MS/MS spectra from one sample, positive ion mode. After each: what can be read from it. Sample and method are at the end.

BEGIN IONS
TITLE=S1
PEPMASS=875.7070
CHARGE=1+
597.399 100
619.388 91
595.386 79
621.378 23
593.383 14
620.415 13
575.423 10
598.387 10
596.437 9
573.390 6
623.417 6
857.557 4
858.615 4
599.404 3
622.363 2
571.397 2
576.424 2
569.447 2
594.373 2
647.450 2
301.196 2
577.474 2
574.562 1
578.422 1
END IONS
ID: Ion formula C55H96NaO6+; adduct and structure open. This scan alone may not settle the call. Some main peaks are unassigned, so the spectrum may be mixed. RT 1612 s.

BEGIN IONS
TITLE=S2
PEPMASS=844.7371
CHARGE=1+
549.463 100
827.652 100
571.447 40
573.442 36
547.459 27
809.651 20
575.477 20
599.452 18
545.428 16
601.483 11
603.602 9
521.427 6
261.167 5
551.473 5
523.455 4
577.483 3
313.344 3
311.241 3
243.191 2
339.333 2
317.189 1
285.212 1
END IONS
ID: Tentative composition C53H98NO6+. Some main peaks are unassigned, so the spectrum may be mixed. RT 1614 s.

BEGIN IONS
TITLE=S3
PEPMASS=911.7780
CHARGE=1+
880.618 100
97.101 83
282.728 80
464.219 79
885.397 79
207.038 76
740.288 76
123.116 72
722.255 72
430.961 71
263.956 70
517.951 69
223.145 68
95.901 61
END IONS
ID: Tentative composition C57H103N2O6+. Another ion of the same compound would help confirm this. RT 1616 s.

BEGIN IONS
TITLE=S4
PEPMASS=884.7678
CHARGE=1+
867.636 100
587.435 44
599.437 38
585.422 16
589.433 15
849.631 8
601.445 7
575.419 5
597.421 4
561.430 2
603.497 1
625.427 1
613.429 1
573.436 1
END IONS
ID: Tentative composition C56H102NO6+. This scan alone may not settle the call. Some main peaks are unassigned, so the spectrum may be mixed. RT 1621 s.

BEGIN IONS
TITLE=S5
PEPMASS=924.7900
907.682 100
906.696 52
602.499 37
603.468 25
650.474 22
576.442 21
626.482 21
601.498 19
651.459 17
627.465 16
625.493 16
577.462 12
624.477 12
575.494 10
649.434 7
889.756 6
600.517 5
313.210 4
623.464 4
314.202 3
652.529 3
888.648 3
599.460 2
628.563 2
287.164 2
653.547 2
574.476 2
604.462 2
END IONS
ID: Ion formula C59H104NO6+; adduct and structure open. The selected precursor is its M+2 isotope peak. RT 1621 s.

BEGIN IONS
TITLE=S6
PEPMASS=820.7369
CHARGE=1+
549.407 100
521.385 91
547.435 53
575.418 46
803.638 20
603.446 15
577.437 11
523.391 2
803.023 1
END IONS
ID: Ion formula C51H98NO6+; adduct and structure open. This scan alone may not settle the call. Some main peaks are unassigned, so the spectrum may be mixed. RT 1623 s.

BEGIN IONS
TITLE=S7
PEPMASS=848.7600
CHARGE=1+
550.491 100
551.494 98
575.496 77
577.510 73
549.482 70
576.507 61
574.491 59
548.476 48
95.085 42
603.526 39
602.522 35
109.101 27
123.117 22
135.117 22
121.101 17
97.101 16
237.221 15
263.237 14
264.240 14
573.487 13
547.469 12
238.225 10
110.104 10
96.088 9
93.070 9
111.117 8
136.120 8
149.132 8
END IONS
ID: Ion formula C53H100NO6+; adduct and structure open. The selected precursor is its M+2 isotope peak. RT 1627 s.

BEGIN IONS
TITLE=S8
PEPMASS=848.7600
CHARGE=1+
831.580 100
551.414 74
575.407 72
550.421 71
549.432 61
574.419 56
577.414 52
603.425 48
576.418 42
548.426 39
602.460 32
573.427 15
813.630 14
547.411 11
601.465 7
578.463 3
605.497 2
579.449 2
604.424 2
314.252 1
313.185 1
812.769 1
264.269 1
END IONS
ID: Ion formula C53H100NO6+; adduct and structure open. The selected precursor is its M+2 isotope peak. RT 1627 s.

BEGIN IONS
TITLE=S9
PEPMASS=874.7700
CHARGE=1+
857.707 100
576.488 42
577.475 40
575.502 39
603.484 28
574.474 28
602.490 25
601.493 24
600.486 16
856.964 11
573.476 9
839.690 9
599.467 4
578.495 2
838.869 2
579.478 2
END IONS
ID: Tentative composition C55H102NO6+. The selected precursor is its M+2 isotope peak. RT 1629 s.

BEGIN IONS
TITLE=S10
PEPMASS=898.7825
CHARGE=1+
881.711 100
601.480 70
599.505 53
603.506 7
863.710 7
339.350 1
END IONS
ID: Tentative composition C57H104NO6+. RT 1633 s.
Annotated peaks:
- m/z 599.505 C39H67O4+
- m/z 601.480 C38H65O5+

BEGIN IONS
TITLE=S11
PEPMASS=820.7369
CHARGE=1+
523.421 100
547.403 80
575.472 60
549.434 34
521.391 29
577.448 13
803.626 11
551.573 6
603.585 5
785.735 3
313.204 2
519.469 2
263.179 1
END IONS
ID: Ion formula C51H98NO6+; adduct and structure open. This scan alone may not settle the call. Some main peaks are unassigned, so the spectrum may be mixed. RT 1633 s.

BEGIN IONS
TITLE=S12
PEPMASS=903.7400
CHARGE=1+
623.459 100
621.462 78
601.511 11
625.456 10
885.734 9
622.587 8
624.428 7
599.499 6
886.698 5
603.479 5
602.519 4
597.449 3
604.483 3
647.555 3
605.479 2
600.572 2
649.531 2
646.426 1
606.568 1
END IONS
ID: Ion formula C57H100NaO6+; adduct and structure open. This scan alone may not settle the call. RT 1635 s.

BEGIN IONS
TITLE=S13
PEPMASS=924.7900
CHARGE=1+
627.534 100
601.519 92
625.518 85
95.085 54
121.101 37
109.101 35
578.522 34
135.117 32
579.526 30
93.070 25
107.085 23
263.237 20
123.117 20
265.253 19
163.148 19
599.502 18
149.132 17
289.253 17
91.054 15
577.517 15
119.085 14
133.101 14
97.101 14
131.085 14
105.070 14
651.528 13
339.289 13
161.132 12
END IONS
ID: Tentative composition C59H104NO6+. RT 1638 s.

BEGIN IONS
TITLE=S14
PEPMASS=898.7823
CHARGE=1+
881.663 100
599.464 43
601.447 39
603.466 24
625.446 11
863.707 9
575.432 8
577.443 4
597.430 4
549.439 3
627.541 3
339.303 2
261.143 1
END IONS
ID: Tentative composition C57H104NO6+. Some main peaks are unassigned, so the spectrum may be mixed. RT 1641 s.

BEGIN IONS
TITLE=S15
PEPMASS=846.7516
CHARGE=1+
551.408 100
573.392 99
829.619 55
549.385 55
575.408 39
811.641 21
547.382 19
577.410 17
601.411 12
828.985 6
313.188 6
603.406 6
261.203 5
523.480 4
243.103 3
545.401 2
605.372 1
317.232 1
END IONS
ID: Tentative composition C53H100NO6+. This scan alone may not settle the call. Some main peaks are unassigned, so the spectrum may be mixed. RT 1642 s.

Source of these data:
MS platform: LTQ Velos ETD
Preparation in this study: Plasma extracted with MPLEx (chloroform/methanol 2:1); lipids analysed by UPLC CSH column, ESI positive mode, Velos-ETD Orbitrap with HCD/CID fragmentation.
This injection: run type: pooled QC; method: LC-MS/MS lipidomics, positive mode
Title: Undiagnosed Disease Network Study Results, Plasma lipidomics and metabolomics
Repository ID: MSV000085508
